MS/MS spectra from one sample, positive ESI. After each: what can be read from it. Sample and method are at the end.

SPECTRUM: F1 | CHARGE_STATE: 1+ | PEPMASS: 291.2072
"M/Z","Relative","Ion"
"81.0700","10","C6H9+"
"93.0699","6","C7H9+"
"95.0855","7","C7H11+"
"99.0440","7","C5H7O2+"
"109.0648","15","C7H9O+"
"135.0804","7","C9H11O+"
"152.1070","9","C9H14NO+"
"170.1176","100","C9H16NO2+"
"178.0863","57","C10H12NO2+"
"210.1490","10","C12H20NO2+ (C5H7N lost)"
Interpretation: Tentative composition C17H27N2O2+. This scan alone may not settle the call. (p = 0.77). RT 2.4 min.

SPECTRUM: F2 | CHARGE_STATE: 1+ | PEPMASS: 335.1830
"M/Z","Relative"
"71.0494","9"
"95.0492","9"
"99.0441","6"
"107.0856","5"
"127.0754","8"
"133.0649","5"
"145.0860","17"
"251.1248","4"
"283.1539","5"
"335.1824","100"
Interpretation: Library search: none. No confident formula. Fragments with one fitting formula: 107.0856 C8H11+, 71.0494 C4H7O+. RT 2.4 min.

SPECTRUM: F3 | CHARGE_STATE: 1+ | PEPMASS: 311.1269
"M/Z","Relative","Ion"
"73.0287","92","C3H5O2+"
"89.0598","100",""
"93.0699","53","C7H9+"
"95.0856","57","C7H11+"
"99.0441","92","C5H7O2+"
"107.0855","72","C8H11+"
"109.0648","53","C7H9O+"
"123.0804","61","C8H11O+"
"125.0961","63","C8H13O+"
"237.0910","84","C16H13O2+ (C3H6O2 lost)"
Interpretation: Tentative composition C19H19O4+. This scan alone may not settle the call. (p = 0.82). RT 2.3 min.
Chance of each structure for C19H18O4 [M+H]+: O=C1CCc2ccc(O)c(c2)-c2cc(ccc2O)CCC2OC12: 0.07; O=C1C=CC(O)Cc2ccc(O)c(c2)-c2cc(ccc2O)CC1: 0.05; O=C1C=CCCc2ccc(O)c(c2)-c2cc(ccc2O)CC1O: 0.03; O=C1Cc2ccc(O)c(c2)-c2cc(ccc2O)CCCC2OC12: 0.03; something else: 0.82

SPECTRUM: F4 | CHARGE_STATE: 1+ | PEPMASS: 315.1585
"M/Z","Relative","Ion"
"107.0491","18","C7H7O+"
"109.0648","25","C7H9O+"
"111.0804","16","C7H11O+"
"133.0648","48","C9H9O+"
"149.0598","16","C9H9O2+"
"211.0755","73","C14H11O2+"
"211.1442","17",""
"225.0912","31","C15H13O2+ (C4H10O2 lost)"
"237.0911","26","C16H13O2+ (C3H10O2 lost)"
"279.1371","100","C19H19O2+ (2 H2O lost)"
Interpretation: Tentatively Oc1ccc2cc1Oc1ccc(cc1)CCC(O)CC(O)CC2 or a related isomer (C19H22O4, [M+H]+). (p = 0.50). RT 2.6 min.
Chance of each structure for C19H22O4 [M+H]+: Oc1ccc2cc1Oc1ccc(cc1)CCC(O)CC(O)CC2: 0.20; Oc1ccc2cc1Oc1ccc(cc1)C(O)CC(O)CCCC2: 0.03; something else: 0.77

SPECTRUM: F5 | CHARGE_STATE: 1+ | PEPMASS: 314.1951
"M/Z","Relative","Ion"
"71.0495","53","C4H7O+"
"107.0492","81","C7H7O+"
"125.0598","82","C7H9O2+"
"127.1118","62","C8H15O+"
"133.0649","52","C9H9O+"
"191.1068","60",""
"209.1171","52","C12H17O3+"
"269.1383","53","C14H21O5+ (C2H7N lost)"
"277.1794","66",""
"314.1963","100","C16H28NO5+ precursor"
Interpretation: Tentative composition C16H28NO5+. (p = 0.64). RT 2.3 min.

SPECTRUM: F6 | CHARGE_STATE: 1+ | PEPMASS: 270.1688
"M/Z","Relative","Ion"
"81.0700","23","C6H9+"
"95.0855","20","C7H11+"
"101.0597","27","C5H9O2+"
"109.0648","19","C7H9O+"
"125.0598","100","C7H9O2+"
"125.0961","28","C8H13O+"
"126.0631","24",""
"127.0753","34","C7H11O2+"
"209.1173","37","C12H17O3+ (C2H7NO lost)"
"251.1278","30",""
Interpretation: C14H24NO4+; most likely C14H20O4 as [M+NH4]+. No structure assigned. (p = 0.86). RT 2.4 min.

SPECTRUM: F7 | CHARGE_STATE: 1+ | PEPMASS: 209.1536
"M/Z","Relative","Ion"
"93.0699","42","C7H9+"
"99.0441","79","C5H7O2+"
"99.0805","55","C6H11O+"
"109.0648","84","C7H9O+"
"109.1012","56","C8H13+"
"133.1012","50","C10H13+ (C3H8O2 lost)"
"145.1012","78","C11H13+ (C2H8O2 lost)"
"153.0911","48","C9H13O2+ (C4H8 lost)"
"163.1118","71","C11H15O+ (C2H6O lost)"
"191.1067","100",""
Interpretation: C13H21O2+; most likely C13H20O2 as [M+H]+. No structure assigned. (p = 0.85). RT 2.6 min.

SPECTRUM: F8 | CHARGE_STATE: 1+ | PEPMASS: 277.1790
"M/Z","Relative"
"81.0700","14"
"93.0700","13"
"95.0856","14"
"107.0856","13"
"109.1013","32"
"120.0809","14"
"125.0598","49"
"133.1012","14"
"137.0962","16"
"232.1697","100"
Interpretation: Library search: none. No confident formula. Fragments with one fitting formula: 133.1012 C10H13+, 109.1013 C8H13+, 107.0856 C8H11+, 95.0856 C7H11+, 93.0700 C7H9+, 81.0700 C6H9+. RT 2.5 min.

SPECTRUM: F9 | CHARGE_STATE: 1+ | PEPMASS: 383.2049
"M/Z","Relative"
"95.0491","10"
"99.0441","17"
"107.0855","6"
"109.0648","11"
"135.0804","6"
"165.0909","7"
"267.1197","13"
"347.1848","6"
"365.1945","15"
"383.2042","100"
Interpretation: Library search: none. No confident formula. Neutral losses: H2O to 365.1945, 2 H2O to 347.1848. Fragments with one fitting formula: 107.0855 C8H11+. RT 2.3 min.

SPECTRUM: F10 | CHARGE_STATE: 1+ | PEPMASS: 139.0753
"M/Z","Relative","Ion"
"55.0547","41","C4H7+ (C4H4O2 lost)"
"56.9653","100",""
"67.0546","23","C5H7+ (C3H4O2 lost)"
"69.0702","28","C5H9+ (C3H2O2 lost)"
"83.0857","47","C6H11+ (C2O2 lost)"
"93.0699","53","C7H9+ (CH2O2 lost)"
"97.0648","35","C6H9O+ (C2H2O lost)"
"111.0804","65","C7H11O+ (CO lost)"
"121.0648","32","C8H9O+ (H2O lost)"
"139.0754","35","C8H11O2+ precursor"
Interpretation: The ion is C8H11O2+. May be an in-source fragment. (p = 1.00). RT 2.6 min.

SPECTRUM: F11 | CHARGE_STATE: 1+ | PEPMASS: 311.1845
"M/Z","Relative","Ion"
"73.0287","29","C3H5O2+"
"89.0597","34",""
"95.0855","32","C7H11+"
"99.0440","35","C5H7O2+"
"107.0855","31","C8H11+"
"123.0804","29","C8H11O+"
"125.0597","66","C7H9O2+"
"125.0961","47","C8H13O+"
"209.1172","100","C12H17O3+"
"293.1744","30","C17H25O4+ (H2O lost)"
Interpretation: C17H27O5+; most likely C17H26O5 as [M+H]+. No structure assigned. This scan alone may not settle the call. (p = 0.80). RT 2.4 min.

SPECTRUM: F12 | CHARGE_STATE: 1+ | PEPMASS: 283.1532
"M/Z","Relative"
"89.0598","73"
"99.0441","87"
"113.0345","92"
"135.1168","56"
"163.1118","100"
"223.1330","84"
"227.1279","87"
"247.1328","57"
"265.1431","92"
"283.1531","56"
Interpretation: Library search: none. No confident formula. Neutral losses: H2O to 265.1431, 2 H2O to 247.1328, C2H4O2 to 223.1330. Fragments with one fitting formula: 135.1168 C10H15+, 89.0598 C4H9O2+. RT 2.5 min.

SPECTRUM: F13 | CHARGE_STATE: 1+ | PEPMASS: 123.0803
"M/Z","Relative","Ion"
"56.9653","23",""
"67.0546","12","C5H7+ (C3H4O lost)"
"70.0129","12",""
"79.0181","71","C5H3O+ (C3H8 lost)"
"79.0544","100","C6H7+ (C2H4O lost)"
"81.0700","12","C6H9+ (C2H2O lost)"
"88.0232","35",""
"95.0855","20","C7H11+ (CO lost)"
"105.0335","16",""
"123.0804","52","C8H11O+ precursor"
Interpretation: C8H11O+; most likely C8H10O as [M+H]+. No structure assigned. (p = 0.84). RT 2.5 min.

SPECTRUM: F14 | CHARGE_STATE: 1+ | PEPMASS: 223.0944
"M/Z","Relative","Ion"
"73.0287","26","C3H5O2+"
"89.0598","14","C4H9O2+"
"95.0492","8","C6H7O+"
"105.0336","16","C7H5O+"
"123.0805","8","C8H11O+"
"159.0807","6",""
"163.1118","7",""
"187.0754","7",""
"205.1225","9",""
"223.0944","100","C10H16NaO4+ precursor"
Interpretation: C10H16NaO4+; most likely C10H16O4 as [M+Na]+. No structure assigned. (p = 0.76). RT 2.5 min.

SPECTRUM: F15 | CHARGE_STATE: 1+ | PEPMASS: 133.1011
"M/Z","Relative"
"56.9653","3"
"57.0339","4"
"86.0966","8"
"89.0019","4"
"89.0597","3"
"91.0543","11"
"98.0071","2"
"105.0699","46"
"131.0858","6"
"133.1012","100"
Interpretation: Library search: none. No confident formula. Neutral losses: C2H4 to 105.0699, C3H6 to 91.0543. Fragments with one fitting formula: 131.0858 C10H11+, 105.0699 C8H9+, 91.0543 C7H7+. RT 2.3 min.

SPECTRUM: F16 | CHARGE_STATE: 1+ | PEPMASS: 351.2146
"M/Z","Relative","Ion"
"93.0699","4","C7H9+"
"95.0856","4","C7H11+"
"99.0441","7","C5H7O2+"
"109.0648","9","C7H9O+"
"123.0804","4","C8H11O+"
"125.0961","5","C8H13O+"
"235.0941","40","C11H16NaO4+"
"277.1045","4",""
"293.1359","12","C14H22NaO5+ (C4H10 lost)"
"351.2147","100","C18H32NaO5+ precursor"
Interpretation: Tentative composition C18H32NaO5+. (p = 0.61). RT 2.6 min.

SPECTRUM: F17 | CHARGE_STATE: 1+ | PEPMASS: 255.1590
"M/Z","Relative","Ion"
"81.0701","8","C6H9+"
"87.0441","10","C4H7O2+"
"95.0856","11","C7H11+"
"99.0441","13","C5H7O2+"
"105.0335","21","C7H5O+"
"123.0805","11","C8H11O+"
"141.0910","15","C8H13O2+"
"149.0599","100",""
"169.0861","45","C9H13O3+ (C5H10O lost)"
"209.1535","9","C13H21O2+ (CH2O2 lost)"
Interpretation: C14H23O4+; most likely C14H22O4 as [M+H]+. No structure assigned. (p = 0.93). RT 2.6 min.

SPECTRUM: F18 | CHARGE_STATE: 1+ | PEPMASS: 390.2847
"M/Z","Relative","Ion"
"59.0496","39","C3H7O+"
"86.0601","25","C4H8NO+"
"99.0441","46","C5H7O2+"
"104.0706","100","C4H10NO2+"
"107.0855","34","C8H11+"
"109.0648","26","C7H9O+"
"125.0961","41","C8H13O+"
"149.0233","24","C8H5O3+"
"291.1950","31","C18H27O3+ (C2H13NO3 lost)"
"309.2054","39","C18H29O4+ (C2H11NO2 lost)"
Interpretation: Tentative composition C20H40NO6+. (p = 0.59). RT 2.5 min.

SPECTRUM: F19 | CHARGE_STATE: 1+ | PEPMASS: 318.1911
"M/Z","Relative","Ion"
"71.0494","11","C4H7O+"
"99.0441","57","C5H7O2+"
"107.0492","100","C7H7O+"
"108.0525","15",""
"133.0648","22","C9H9O+"
"147.0805","9","C10H11O+"
"165.0911","11","C10H13O2+"
"183.1017","13","C10H15O3+"
"187.1118","11","C13H15O+"
"283.1536","22","C15H23O5+ (H2O + NH3 lost)"
Interpretation: C15H28NO6+; most likely C15H24O6 as [M+NH4]+. No structure assigned. (p = 0.76). RT 2.3 min.

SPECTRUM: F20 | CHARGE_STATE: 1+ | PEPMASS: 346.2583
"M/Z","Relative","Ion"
"59.0496","71","C3H7O+"
"99.0440","98","C5H7O2+"
"107.0855","83","C8H11+"
"125.0961","82","C8H13O+"
"127.0753","100","C7H11O2+"
"143.1067","80","C8H15O2+"
"153.0911","83","C9H13O2+"
"275.2001","71","C18H27O2+ (H9NO3 lost)"
"293.1743","91",""
"293.2105","73","C18H29O3+ (2 H2O + NH3 lost)"
Interpretation: C18H36NO5+; most likely C18H32O5 as [M+NH4]+. No structure assigned. (p = 0.87). RT 2.5 min.

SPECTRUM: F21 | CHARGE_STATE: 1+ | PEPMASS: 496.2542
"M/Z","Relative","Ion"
"107.0492","100","C7H7O+"
"108.0525","3",""
"121.0649","3",""
"133.0648","21","C9H9O+"
"145.0649","3",""
"147.0805","11","C10H11O+"
"161.0961","5","C11H13O+"
"187.1118","25","C13H15O+"
"281.1534","17",""
"299.1636","4",""
Interpretation: Tentatively OCC1OC(OC(CCc2ccc(O)cc2)CC(O)CCc2ccc(O)cc2)C(O)C(O)C1O or a related isomer (C25H34O9, [M+NH4]+). (p = 0.51). RT 2.4 min.
Chance of each structure for C25H34O9 [M+NH4]+: OCC1OC(OC(CCc2ccc(O)cc2)CC(O)CCc2ccc(O)cc2)C(O)C(O)C1O: 0.51; OCC1OC(OC(CCc2ccc(O)cc2)C(O)CCCc2ccc(O)cc2)C(O)C(O)C1O: 0.06; something else: 0.43

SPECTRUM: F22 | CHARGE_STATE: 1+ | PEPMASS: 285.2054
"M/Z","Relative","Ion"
"95.0856","35","C7H11+"
"97.0649","60","C6H9O+"
"127.1119","50","C8H15O+"
"155.1068","34","C9H15O2+"
"163.1118","100",""
"181.1224","92","C11H17O2+"
"209.1173","37",""
"249.1848","77","C16H25O2+ (2 H2O lost)"
"267.1959","44","C16H27O3+ (H2O lost)"
"269.1381","37",""
Interpretation: The ion is C16H29O4+. (p = 0.93). RT 2.5 min.

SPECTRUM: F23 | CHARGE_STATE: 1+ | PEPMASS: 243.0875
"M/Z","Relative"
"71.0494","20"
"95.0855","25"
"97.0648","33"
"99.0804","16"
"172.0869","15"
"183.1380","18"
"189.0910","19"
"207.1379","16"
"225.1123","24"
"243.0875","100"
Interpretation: Tentative composition C12H11N4O2+. This scan alone may not settle the call. RT 2.3 min.

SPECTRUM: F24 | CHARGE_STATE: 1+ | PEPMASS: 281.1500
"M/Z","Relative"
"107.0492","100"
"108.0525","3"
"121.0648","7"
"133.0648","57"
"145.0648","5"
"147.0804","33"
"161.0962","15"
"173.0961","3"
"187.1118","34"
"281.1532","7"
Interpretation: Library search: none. Candidate ion formulas, none certain: C14H21N2O4+ (score 0.37, explains 95%). RT 2.3 min.

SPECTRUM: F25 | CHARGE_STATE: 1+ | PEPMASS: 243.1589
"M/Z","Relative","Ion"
"97.0648","22","C6H9O+"
"99.0440","24","C5H7O2+"
"149.0962","27","C10H13O+ (C3H10O3 lost)"
"172.0869","100",""
"189.0910","33",""
"200.0818","21",""
"207.1021","22",""
"207.1380","72","C13H19O2+ (2 H2O lost)"
"216.0769","89",""
"225.1124","39",""
Interpretation: C13H23O4+; most likely C13H22O4 as [M+H]+. No structure assigned. (p = 0.86). RT 2.3 min.

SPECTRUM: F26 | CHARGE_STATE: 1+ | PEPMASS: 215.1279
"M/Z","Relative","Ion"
"81.0700","20","C6H9+"
"91.0542","19","C7H7+"
"107.0855","16","C8H11+"
"109.1012","35","C8H13+"
"127.1117","14","C8H15O+ (C3H4O3 lost)"
"133.1012","100","C10H13+ (CH6O4 lost)"
"151.1118","64","C10H15O+ (CH2O2 + H2O lost)"
"161.0962","20","C11H13O+ (3 H2O lost)"
"179.1067","21","C11H15O2+ (2 H2O lost)"
"215.1278","37","C11H19O4+ precursor"
Interpretation: Tentatively the lipid FA 11:2;O2 (C11H18O4, [M+H]+). (p = 0.63). RT 2.3 min.

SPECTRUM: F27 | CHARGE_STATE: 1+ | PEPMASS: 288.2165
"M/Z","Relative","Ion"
"71.0494","17","C4H7O+"
"81.0700","13","C6H9+"
"86.0602","26","C4H8NO+"
"95.0856","14","C7H11+"
"99.0441","100","C5H7O2+"
"125.0962","16","C8H13O+"
"207.1383","14","C13H19O2+ (C2H11NO2 lost)"
"225.1486","14","C13H21O3+ (C2H9NO lost)"
"229.1435","84","C12H21O4+ (C3H9N lost)"
"271.1173","59",""
Interpretation: Tentative composition C15H30NO4+. (p = 0.82). RT 2.4 min.

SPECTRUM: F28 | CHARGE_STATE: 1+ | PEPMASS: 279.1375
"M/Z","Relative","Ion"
"83.0493","71","C5H7O+"
"109.0649","99","C7H9O+"
"135.0804","70","C9H11O+"
"149.0962","70","C10H13O+"
"211.0754","100","C14H11O2+ (C5H8 lost)"
"225.0913","89","C15H13O2+ (C4H6 lost)"
"237.0912","95","C16H13O2+ (C3H6 lost)"
"243.1380","74",""
"261.1483","80",""
"279.1355","69","C19H19O2+ precursor"
Interpretation: C19H19O2+; most likely C19H18O2 as [M+H]+. No structure assigned. (p = 0.74). RT 2.6 min.

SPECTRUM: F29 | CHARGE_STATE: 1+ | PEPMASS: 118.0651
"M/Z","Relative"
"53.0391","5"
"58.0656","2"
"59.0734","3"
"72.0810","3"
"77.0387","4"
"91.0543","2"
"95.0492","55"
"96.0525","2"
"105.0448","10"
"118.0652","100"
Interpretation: Tentative composition C8H8N+. RT 2.5 min.

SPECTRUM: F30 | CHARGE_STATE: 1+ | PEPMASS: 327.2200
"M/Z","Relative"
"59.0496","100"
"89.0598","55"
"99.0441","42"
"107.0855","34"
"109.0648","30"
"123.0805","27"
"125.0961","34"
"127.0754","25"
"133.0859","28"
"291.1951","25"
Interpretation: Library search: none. No confident formula. Fragments with one fitting formula: 107.0855 C8H11+, 89.0598 C4H9O2+, 59.0496 C3H7O+. RT 2.6 min.

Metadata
Source given for the study: environmental samples
Mass spectrometer: Q Exactive
Preparation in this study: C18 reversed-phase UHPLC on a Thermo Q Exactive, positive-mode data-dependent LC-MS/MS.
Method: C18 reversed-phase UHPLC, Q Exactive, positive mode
Study: EMP 500 Metabolomics
